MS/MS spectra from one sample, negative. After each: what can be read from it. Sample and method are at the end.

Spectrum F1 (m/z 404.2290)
56.0571 4
59.0136 7 C2H3O2-
61.9883 100
171.1028 5 C9H15O3-
203.9167 4
313.0749 5
Call: Best ion formula, uncertain: C19H34NO8-. Energy setting: 27.5.

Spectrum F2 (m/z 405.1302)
59.0138 16 C2H3O2-
61.9883 11
162.0561 3
255.0773 3
265.0976 4
266.0706 4
267.0775 9 C15H11N2O3- loss of C4H10O5
267.1140 6 C16H15N2O2- loss of C3H6O6
278.0689 3
281.0932 31 C16H13N2O3- loss of C3H8O5
282.0960 4
283.1099 5 C16H15N2O3- loss of C3H6O5
285.1248 10 C16H17N2O3- loss of C3H4O5
293.0936 15 C17H13N2O3- loss of C2H8O5
295.0723 12 C16H11N2O4- loss of C3H10O4
296.0806 14 C16H12N2O4-•
297.0872 4
311.1038 100 C17H15N2O4- loss of C2H6O4
312.1069 8
329.1143 30 C17H17N2O5- loss of C2H4O3
373.1056 8 C18H17N2O7- loss of CH4O
405.1284 7 C19H21N2O8- (precursor)
Call: Best ion formula, uncertain: C19H21N2O8-. Energy setting: 27.5.

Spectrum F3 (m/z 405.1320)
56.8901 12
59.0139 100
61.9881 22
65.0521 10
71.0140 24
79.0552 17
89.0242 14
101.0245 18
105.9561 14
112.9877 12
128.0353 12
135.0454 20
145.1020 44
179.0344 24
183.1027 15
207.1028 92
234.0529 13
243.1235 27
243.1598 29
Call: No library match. Formula: undetermined. Low-mass fragments fit 145.1020 C11H13-, 128.0353 C5H6NO3-, 101.0245 C4H5O3-, 89.0242 C3H5O3-, 79.0552 C6H7-, 71.0140 C3H3O2-, 59.0139 C2H3O2-. Energy setting: 27.5.

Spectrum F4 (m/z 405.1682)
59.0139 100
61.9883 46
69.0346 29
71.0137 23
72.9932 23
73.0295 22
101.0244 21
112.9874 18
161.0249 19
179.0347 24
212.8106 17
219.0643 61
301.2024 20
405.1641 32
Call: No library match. Formula: undetermined. Low-mass fragments fit 101.0244 C4H5O3-, 73.0295 C3H5O2-, 72.9932 C2HO3-, 71.0137 C3H3O2-, 69.0346 C4H5O-, 59.0139 C2H3O2-. Energy setting: 27.5.

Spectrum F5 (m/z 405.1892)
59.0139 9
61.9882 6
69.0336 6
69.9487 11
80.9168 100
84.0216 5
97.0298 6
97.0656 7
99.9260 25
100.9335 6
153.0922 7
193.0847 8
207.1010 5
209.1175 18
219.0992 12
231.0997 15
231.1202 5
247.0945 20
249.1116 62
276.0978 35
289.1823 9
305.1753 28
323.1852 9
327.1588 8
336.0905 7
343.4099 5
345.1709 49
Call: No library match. Formula: undetermined. Low-mass fragments fit 97.0656 C6H9O-, 97.0298 C5H5O2-, 59.0139 C2H3O2-. Energy setting: 27.5.

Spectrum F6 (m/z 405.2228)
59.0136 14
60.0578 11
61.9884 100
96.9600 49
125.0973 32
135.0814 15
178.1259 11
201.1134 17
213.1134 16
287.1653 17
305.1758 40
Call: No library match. Formula: undetermined. Low-mass fragments fit 135.0814 C9H11O-, 125.0973 C8H13O-, 59.0136 C2H3O2-. Energy setting: 27.5.

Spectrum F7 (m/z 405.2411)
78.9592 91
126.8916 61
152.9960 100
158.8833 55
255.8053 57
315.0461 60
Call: Best ion formula, uncertain: C20H38O6P-. Some main peaks are unassigned, so the spectrum may be mixed. Energy setting: 27.5.

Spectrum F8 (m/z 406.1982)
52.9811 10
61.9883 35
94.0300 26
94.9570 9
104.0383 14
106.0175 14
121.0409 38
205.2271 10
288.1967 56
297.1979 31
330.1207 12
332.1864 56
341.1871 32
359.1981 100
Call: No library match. Tentative formulas, best first: C20H28N3O6-, score 0.82. Under C20H28N3O6-: assigned ions: 332.1864 C19H26NO4-, 297.1979 C19H25N2O-, 288.1967 C18H26NO2-, 121.0409 C6H5N2O-, 94.0300 C5H4NO-. Energy setting: 27.5.

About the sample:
Study organism: Sagittaria trifolia
MS platform: Q Exactive
Project: Reference metabolome of Sagittaria trifolia, several tissues, redundant spectra removed
